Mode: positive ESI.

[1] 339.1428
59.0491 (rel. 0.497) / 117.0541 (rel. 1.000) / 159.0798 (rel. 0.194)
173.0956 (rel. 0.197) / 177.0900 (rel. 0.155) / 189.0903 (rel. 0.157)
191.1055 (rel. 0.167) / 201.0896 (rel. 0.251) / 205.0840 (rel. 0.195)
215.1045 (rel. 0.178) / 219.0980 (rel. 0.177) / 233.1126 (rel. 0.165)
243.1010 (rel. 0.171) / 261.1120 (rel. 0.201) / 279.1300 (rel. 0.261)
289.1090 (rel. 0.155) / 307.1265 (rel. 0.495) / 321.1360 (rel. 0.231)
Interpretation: Mass differences fit C6H10O5 to 177.0900, C6H12O6 to 159.0798. Small ions: 117.0541 C5H9O3+, 59.0491 C3H7O+. Retention time: 5.0 min.

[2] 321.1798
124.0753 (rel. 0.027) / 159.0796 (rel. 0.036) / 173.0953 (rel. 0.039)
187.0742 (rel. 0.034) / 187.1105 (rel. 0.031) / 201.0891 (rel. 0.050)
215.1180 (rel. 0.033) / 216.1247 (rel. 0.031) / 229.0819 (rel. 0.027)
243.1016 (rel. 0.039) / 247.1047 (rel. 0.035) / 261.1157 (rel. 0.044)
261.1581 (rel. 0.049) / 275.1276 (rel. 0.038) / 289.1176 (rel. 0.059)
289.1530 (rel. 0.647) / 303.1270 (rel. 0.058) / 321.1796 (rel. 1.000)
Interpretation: Tentative composition C17H25N2O4+. A better scan would help confirm this. Confidence 0.73. Retention time: 5.0 min.
Peaks:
124.0753 = C7H10NO+
159.0796 = C11H11O+
173.0953 = C12H13O+
187.0742 = C12H11O2+
187.1105 = C13H15O+
215.1180 = C13H15N2O+
243.1016 = C15H15O3+ loss of C2H10N2O
261.1581 = C15H21N2O2+ loss of C2H4O2
275.1276 = C16H19O4+ loss of CH6N2
289.1530 = C16H21N2O3+ loss of CH4O
321.1796 = precursor

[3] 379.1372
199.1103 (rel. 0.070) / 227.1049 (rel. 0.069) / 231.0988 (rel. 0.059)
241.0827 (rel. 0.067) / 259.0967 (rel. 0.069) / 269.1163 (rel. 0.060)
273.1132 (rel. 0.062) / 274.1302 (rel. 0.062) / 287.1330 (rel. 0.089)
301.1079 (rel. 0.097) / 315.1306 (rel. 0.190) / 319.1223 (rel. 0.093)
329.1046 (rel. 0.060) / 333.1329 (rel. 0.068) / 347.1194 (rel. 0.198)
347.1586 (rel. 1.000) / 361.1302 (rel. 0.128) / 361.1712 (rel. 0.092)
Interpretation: The ion is C19H23O8+. A better scan would help confirm this. Retention time: 4.9 min.

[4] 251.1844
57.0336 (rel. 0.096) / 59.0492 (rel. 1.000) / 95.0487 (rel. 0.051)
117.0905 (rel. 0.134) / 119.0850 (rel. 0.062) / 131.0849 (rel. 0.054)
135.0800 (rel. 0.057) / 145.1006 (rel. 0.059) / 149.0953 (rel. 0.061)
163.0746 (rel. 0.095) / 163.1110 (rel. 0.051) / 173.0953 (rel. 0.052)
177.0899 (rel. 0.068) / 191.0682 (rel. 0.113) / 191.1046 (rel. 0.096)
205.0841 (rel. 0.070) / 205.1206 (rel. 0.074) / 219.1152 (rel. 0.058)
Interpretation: Tentatively Tetrapropylene glycol, CC(O)COC(C)COC(C)COC(C)CO (C12H26O5, [M+H]+). Confidence 0.68. Retention time: 4.9 min.
Peaks:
57.0336 = C3H5O+
59.0492 = C3H7O+
95.0487 = C6H7O+
117.0905 = C6H13O2+
119.0850 = C9H11+
131.0849 = C10H11+
135.0800 = C9H11O+
149.0953 = C10H13O+
163.1110 = C11H15O+ loss of CH12O4
Chance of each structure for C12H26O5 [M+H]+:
Tetrapropylene glycol, CC(O)COC(C)COC(C)COC(C)CO 0.68
CC(O)COC(C)COCC(C)OCC(C)O 0.03
not listed 0.29

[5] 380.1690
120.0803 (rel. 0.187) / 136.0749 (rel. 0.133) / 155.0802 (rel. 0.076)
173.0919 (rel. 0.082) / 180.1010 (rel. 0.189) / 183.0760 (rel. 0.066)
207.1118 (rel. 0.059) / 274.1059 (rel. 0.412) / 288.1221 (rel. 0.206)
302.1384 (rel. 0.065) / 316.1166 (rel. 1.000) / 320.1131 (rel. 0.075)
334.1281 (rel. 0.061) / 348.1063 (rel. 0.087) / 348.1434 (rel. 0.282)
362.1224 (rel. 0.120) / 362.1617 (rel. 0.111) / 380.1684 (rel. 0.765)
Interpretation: Ion C19H26NO7+, likely [M+H]+ of C19H25NO7; structure open. Confidence 0.80. Retention time: 5.0 min.
Peaks:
120.0803 = C8H10N+
136.0749 = C8H10NO+
180.1010 = C10H14NO2+
274.1059 = C15H16NO4+
288.1221 = C16H18NO4+ loss of C3H8O3
302.1384 = C17H20NO4+ loss of C2H6O3
316.1166 = C17H18NO5+ loss of C2H8O2
320.1131 = C16H18NO6+ loss of C3H8O
334.1281 = C17H20NO6+ loss of C2H6O
348.1434 = C18H22NO6+ loss of CH4O
380.1684 = precursor

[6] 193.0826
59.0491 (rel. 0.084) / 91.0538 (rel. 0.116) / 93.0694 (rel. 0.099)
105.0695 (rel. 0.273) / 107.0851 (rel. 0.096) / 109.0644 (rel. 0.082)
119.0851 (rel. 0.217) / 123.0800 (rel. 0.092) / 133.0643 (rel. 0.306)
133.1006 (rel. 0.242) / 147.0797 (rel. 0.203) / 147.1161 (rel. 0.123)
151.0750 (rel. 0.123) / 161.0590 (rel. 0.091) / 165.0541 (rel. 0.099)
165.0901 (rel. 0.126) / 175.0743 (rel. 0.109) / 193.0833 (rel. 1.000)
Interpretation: Ion C9H14NaO3+, likely [M+Na]+ of C9H14O3; structure open. Confidence 0.78. Retention time: 4.9 min.
Peaks:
59.0491 = C3H7O+
91.0538 = C7H7+
93.0694 = C7H9+
105.0695 = C8H9+ loss of CH5NaO3
107.0851 = C8H11+ loss of CH3NaO3
109.0644 = C7H9O+ loss of C2H5NaO2
119.0851 = C9H11+ loss of H3NaO3
123.0800 = C8H11O+ loss of CH3NaO2
133.0643 = C9H9O+ loss of H5NaO2
151.0750 = C9H11O2+ loss of H3NaO
193.0833 = precursor

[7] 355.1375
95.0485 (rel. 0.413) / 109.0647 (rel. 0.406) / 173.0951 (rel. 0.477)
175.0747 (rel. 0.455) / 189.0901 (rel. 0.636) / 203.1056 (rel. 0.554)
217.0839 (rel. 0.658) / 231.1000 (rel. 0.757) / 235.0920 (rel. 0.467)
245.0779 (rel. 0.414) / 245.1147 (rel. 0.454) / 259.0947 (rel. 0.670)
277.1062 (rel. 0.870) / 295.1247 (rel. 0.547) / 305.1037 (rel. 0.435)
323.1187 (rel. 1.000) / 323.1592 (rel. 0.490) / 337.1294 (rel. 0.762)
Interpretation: Ion C17H23O8+, likely [M+H]+ of C17H22O8; structure open. A better scan would help confirm this. Confidence 0.87. Retention time: 5.0 min.
Peaks:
95.0485 = C6H7O+
109.0647 = C7H9O+
173.0951 = C12H13O+
175.0747 = C11H11O2+
189.0901 = C12H13O2+
203.1056 = C13H15O2+
231.1000 = C14H15O3+
277.1062 = C15H17O5+ loss of C2H6O3

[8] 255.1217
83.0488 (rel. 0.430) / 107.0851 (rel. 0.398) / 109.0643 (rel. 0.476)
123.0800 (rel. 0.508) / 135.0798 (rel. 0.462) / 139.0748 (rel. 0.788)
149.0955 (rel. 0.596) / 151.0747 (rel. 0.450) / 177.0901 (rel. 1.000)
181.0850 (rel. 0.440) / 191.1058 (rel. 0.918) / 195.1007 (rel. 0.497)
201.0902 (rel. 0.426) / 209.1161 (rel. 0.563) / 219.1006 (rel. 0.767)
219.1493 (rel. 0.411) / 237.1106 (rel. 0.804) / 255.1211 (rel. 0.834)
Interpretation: Ion C13H19O5+, likely [M+H]+ of C13H18O5; structure open. A better scan would help confirm this. Confidence 0.75. Retention time: 4.9 min.
Peaks:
83.0488 = C5H7O+
107.0851 = C8H11+
109.0643 = C7H9O+
123.0800 = C8H11O+
135.0798 = C9H11O+
139.0748 = C8H11O2+
149.0955 = C10H13O+
151.0747 = C9H11O2+
177.0901 = C11H13O2+ loss of C2H6O3
181.0850 = C10H13O3+ loss of C3H6O2
191.1058 = C12H15O2+ loss of CH2O2 + H2O
195.1007 = C11H15O3+ loss of C2H4O2
201.0902 = C13H13O2+ loss of 3 H2O
209.1161 = C12H17O3+ loss of CH2O2
219.1006 = C13H15O3+ loss of 2 H2O
237.1106 = C13H17O4+ loss of H2O
255.1211 = precursor

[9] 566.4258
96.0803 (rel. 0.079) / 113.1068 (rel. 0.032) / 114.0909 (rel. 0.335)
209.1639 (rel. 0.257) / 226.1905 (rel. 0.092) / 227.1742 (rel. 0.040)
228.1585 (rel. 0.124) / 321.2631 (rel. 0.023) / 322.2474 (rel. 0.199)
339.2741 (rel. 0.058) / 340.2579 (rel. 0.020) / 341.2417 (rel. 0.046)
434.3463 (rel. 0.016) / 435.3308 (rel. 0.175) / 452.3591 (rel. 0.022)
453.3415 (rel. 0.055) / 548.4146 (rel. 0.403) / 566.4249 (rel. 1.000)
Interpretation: Tentatively O=C1CCCCCNC(=O)CCCCCNC(=O)CCCCCNC(=O)CCCCCNC(=O)CCCCCN1 (C30H55N5O5, [M+H]+). Confidence 0.58. Retention time: 5.1 min.
Peaks:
96.0803 = C6H10N+
113.1068 = C6H13N2+
114.0909 = C6H12NO+
209.1639 = C12H21N2O+
226.1905 = C12H24N3O+
227.1742 = C12H23N2O2+
228.1585 = C12H22NO3+
322.2474 = C18H32N3O2+
339.2741 = C18H35N4O2+
340.2579 = C18H34N3O3+
341.2417 = C18H33N2O4+
434.3463 = C24H44N5O2+
435.3308 = C24H43N4O3+
452.3591 = C24H46N5O3+
453.3415 = C24H45N4O4+
548.4146 = C30H54N5O4+ loss of H2O
566.4249 = precursor
Chance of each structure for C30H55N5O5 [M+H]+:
O=C1CCCCCNC(=O)CCCCCNC(=O)CCCCCNC(=O)CCCCCNC(=O)CCCCCN1 0.58
not listed 0.42

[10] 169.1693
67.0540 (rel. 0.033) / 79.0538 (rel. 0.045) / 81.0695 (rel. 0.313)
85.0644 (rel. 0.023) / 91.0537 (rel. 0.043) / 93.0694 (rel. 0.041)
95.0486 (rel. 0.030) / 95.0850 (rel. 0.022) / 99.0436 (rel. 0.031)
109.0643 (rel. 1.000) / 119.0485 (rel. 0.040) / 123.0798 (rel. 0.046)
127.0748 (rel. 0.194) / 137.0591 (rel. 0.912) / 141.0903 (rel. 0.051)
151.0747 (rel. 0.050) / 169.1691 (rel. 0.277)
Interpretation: Small ions: 81.0695 C6H9+. Retention time: 5.3 min.

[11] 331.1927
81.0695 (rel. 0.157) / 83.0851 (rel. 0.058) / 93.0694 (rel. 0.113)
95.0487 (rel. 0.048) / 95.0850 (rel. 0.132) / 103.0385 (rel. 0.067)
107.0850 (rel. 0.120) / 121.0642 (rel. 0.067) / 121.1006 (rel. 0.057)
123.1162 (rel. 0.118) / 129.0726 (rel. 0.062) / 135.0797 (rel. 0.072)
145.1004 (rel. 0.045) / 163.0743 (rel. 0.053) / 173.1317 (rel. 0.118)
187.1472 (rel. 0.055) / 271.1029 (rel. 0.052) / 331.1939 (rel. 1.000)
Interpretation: Small ions: 173.1317 C13H17+, 145.1004 C11H13+, 123.1162 C9H15+, 121.1006 C9H13+, 121.0642 C8H9O+, 107.0850 C8H11+, 103.0385 C4H7O3+, 95.0850 C7H11+, 95.0487 C6H7O+, 93.0694 C7H9+, 83.0851 C6H11+, 81.0695 C6H9+. Retention time: 5.2 min.

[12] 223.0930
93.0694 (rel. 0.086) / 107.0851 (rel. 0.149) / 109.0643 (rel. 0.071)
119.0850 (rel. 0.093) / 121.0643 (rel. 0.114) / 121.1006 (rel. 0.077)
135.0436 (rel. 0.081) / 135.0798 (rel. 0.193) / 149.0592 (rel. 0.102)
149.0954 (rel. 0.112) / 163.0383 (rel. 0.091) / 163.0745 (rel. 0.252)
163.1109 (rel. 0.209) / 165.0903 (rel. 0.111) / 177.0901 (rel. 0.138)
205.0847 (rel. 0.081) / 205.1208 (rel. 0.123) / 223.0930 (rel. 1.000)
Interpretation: Ion C10H16NaO4+, likely [M+Na]+ of C10H16O4; structure open. A better scan would help confirm this. Confidence 0.75. Retention time: 5.2 min.
Peaks:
93.0694 = C7H9+
107.0851 = C8H11+
109.0643 = C7H9O+
119.0850 = C9H11+
121.0643 = C8H9O+
121.1006 = C9H13+
135.0436 = C8H7O2+ loss of C2H9NaO2
135.0798 = C9H11O+ loss of CH5NaO3
149.0592 = C9H9O2+ loss of CH7NaO2
149.0954 = C10H13O+ loss of H3NaO3
163.0745 = C10H11O2+ loss of H5NaO2
165.0903 = C10H13O2+ loss of H3NaO2
223.0930 = precursor

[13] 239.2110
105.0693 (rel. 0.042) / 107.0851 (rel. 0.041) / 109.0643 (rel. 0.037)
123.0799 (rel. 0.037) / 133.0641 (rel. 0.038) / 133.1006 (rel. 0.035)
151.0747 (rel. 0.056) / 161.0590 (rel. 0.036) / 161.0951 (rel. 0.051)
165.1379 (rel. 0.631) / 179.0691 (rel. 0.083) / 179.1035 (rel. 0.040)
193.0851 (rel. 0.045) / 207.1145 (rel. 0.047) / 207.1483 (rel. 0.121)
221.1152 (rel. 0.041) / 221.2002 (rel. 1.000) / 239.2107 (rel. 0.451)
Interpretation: Ion C14H27N2O+, likely [M+H]+ of C14H26N2O; structure open. A better scan would help confirm this. Confidence 0.72. Retention time: 5.2 min.
Peaks:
105.0693 = C8H9+
107.0851 = C8H11+
165.1379 = C10H17N2+ loss of C4H10O
221.2002 = C14H25N2+ loss of H2O
239.2107 = precursor

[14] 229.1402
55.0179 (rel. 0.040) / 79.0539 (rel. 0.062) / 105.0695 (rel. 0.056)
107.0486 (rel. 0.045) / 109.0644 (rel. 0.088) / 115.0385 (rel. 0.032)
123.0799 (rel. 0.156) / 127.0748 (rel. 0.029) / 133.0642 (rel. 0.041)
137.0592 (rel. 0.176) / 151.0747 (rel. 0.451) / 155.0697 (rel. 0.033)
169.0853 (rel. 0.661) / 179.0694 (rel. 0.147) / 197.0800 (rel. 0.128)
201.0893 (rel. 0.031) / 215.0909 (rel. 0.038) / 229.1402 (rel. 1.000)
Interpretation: Small ions: 155.0697 C8H11O3+. Retention time: 4.9 min.

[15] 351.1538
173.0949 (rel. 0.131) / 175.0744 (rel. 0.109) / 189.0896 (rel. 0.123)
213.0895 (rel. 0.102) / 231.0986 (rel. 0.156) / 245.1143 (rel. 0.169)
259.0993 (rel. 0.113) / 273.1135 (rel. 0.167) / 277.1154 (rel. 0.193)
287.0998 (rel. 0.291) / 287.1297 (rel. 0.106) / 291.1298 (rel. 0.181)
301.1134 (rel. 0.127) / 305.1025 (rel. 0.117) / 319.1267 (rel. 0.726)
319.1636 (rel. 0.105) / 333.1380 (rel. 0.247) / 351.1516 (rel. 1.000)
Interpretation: Mass differences fit CH4O to 319.1267. Retention time: 4.9 min.

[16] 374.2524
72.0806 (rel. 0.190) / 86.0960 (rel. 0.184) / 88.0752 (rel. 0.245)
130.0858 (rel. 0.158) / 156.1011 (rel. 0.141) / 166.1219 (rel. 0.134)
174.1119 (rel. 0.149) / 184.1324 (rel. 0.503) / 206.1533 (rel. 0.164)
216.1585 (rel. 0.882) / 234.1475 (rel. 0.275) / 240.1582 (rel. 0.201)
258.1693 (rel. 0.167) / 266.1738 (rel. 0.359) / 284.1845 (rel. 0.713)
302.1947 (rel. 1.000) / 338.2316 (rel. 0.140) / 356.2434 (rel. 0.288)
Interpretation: Ion C19H36NO6+, likely [M+H]+ of C19H35NO6; structure open. Confidence 0.85. Retention time: 5.2 min.
Peaks:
72.0806 = C4H10N+
86.0960 = C5H12N+
88.0752 = C4H10NO+
130.0858 = C6H12NO2+
156.1011 = C8H14NO2+
166.1219 = C10H16NO+
174.1119 = C8H16NO3+
184.1324 = C10H18NO2+
216.1585 = C11H22NO3+
240.1582 = C13H22NO3+
258.1693 = C13H24NO4+
284.1845 = C15H26NO4+ loss of C4H10O2
302.1947 = C15H28NO5+ loss of C4H8O
338.2316 = C19H32NO4+ loss of 2 H2O
356.2434 = C19H34NO5+ loss of H2O

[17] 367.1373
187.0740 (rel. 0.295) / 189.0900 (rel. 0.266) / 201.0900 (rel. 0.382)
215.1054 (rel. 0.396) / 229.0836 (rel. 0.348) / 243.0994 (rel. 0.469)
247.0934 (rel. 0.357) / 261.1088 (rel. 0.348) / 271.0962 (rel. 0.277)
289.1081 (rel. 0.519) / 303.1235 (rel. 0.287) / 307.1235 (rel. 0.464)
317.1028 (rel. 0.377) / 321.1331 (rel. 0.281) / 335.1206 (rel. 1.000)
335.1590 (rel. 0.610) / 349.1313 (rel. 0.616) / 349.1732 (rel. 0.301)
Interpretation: Mass differences fit C6H12O6 to 187.0740. Retention time: 4.9 min.

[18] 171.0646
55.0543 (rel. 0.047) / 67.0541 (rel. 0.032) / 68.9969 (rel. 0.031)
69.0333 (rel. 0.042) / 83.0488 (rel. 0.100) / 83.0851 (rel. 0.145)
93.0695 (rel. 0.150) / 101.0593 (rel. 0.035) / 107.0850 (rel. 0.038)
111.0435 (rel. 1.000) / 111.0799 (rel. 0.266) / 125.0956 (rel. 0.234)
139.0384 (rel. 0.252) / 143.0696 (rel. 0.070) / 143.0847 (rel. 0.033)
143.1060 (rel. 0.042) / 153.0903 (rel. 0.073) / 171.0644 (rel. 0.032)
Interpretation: Ion C8H11O4+, likely [M+H]+ of C8H10O4; structure open. Confidence 0.87. Retention time: 5.1 min.
Peaks:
55.0543 = C4H7+
69.0333 = C4H5O+
83.0488 = C5H7O+ loss of C3H4O3
83.0851 = C6H11+ loss of C2O4
93.0695 = C7H9+ loss of CH2O4
111.0435 = C6H7O2+ loss of C2H4O2
139.0384 = C7H7O3+ loss of CH4O
143.0696 = C7H11O3+ loss of CO
171.0644 = precursor

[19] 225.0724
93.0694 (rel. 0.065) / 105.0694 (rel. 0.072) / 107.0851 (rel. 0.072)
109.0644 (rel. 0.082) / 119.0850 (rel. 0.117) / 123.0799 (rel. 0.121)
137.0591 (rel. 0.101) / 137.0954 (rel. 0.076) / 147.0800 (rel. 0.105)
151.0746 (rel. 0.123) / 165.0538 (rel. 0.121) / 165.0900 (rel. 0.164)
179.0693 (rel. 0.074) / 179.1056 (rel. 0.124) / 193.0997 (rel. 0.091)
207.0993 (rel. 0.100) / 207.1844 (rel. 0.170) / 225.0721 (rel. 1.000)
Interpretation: Tentative composition C9H14NaO5+. Confidence 0.59. Retention time: 5.0 min.
Peaks:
93.0694 = C7H9+
105.0694 = C8H9+
107.0851 = C8H11+
109.0644 = C7H9O+
123.0799 = C8H11O+
137.0591 = C8H9O2+ loss of CH5NaO3
151.0746 = C9H11O2+ loss of H3NaO3
165.0538 = C9H9O3+ loss of H5NaO2
225.0721 = precursor

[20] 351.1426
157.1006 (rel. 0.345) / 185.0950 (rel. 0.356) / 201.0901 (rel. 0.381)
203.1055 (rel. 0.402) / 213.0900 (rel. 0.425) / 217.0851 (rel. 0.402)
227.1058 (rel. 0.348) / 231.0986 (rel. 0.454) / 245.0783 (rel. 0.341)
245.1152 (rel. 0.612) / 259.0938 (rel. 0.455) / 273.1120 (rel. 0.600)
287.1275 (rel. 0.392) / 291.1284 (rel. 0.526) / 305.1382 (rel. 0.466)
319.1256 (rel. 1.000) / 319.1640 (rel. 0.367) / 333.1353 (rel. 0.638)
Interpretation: Mass differences fit CH2O2 + H2O to 287.1275. Small ions: 157.1006 C12H13+. Retention time: 5.2 min.

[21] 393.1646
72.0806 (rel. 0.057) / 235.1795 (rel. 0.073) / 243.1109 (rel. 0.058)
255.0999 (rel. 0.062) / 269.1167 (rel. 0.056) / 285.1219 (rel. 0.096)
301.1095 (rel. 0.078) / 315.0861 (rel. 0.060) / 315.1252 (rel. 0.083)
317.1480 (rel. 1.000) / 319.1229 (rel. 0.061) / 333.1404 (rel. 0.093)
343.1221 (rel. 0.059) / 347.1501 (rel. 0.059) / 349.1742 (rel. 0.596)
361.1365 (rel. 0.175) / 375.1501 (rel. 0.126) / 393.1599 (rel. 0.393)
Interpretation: Ion C19H25N2O7+, likely [M+H]+ of C19H24N2O7; structure open. Confidence 0.77. Retention time: 4.9 min.
Peaks:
72.0806 = C4H10N+
269.1167 = C17H17O3+
285.1219 = C16H17N2O3+
315.0861 = C17H15O6+ loss of C2H10N2O
317.1480 = C17H21N2O4+ loss of C2H4O3
349.1742 = C18H25N2O5+ loss of CO2
393.1599 = precursor

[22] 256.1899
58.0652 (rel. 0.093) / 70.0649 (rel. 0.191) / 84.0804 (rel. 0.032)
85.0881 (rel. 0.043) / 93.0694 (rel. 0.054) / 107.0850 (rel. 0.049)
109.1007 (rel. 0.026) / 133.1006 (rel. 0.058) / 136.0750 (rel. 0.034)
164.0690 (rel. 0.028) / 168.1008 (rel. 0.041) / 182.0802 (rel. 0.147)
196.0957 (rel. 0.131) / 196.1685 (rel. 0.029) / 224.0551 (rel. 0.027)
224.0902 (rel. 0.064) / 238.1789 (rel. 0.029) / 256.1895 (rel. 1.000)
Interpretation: The ion is C14H26NO3+. A better scan would help confirm this. Confidence 0.94. Retention time: 5.0 min.
Peaks:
58.0652 = C3H8N+
70.0649 = C4H8N+
84.0804 = C5H10N+
93.0694 = C7H9+
107.0850 = C8H11+
109.1007 = C8H13+
133.1006 = C10H13+
136.0750 = C8H10NO+
168.1008 = C9H14NO2+ loss of C5H12O
196.1685 = C12H22NO+ loss of C2H4O2
238.1789 = C14H24NO2+ loss of H2O
256.1895 = precursor

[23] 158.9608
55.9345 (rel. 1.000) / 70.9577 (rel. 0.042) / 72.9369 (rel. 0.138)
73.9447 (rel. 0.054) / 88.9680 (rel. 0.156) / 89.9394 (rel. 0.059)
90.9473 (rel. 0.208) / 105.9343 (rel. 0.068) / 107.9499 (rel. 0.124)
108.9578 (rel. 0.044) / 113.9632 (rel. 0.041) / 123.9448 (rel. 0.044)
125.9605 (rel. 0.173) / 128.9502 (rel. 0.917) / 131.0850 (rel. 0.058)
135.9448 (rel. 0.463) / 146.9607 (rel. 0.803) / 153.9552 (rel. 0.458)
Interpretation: Reads as inorganic or metal-containing ion. Confidence 0.80. Retention time: 5.1 min.

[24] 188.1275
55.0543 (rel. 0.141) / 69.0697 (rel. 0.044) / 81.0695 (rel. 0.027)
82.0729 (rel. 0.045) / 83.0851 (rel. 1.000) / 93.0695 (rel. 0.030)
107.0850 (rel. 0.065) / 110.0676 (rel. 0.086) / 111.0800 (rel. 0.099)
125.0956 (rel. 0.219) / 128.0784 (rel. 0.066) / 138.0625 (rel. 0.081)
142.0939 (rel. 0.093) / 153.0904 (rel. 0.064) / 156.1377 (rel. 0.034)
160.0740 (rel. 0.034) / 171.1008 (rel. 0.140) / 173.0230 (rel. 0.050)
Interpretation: Ion C9H18NO3+, likely [M+NH4]+ of C9H14O3; structure open. Confidence 0.87. Retention time: 4.9 min.
Peaks:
55.0543 = C4H7+
69.0697 = C5H9+
83.0851 = C6H11+
107.0850 = C8H11+ loss of CH7NO3
111.0800 = C7H11O+ loss of C2H7NO2
125.0956 = C8H13O+ loss of CH5NO2
153.0904 = C9H13O2+ loss of H2O + NH3
171.1008 = C9H15O3+ loss of NH3

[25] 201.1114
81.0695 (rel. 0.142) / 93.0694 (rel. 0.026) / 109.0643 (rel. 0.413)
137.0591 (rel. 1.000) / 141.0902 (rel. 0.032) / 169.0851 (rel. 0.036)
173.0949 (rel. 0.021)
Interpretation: Ion C10H17O4+, likely [M+H]+ of C10H16O4; structure open. Confidence 0.82. Retention time: 5.3 min.
Peaks:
81.0695 = C6H9+
109.0643 = C7H9O+ loss of C3H8O3
137.0591 = C8H9O2+ loss of C2H8O2

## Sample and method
Source given for the study: environmental samples
Study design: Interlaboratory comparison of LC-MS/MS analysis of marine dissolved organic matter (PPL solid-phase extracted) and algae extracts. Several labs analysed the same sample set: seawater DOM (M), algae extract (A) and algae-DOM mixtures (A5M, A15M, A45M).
Method: laboratory 16
Material: algae extract 45% in marine DOM
Extract: PPL solid-phase extraction
Study: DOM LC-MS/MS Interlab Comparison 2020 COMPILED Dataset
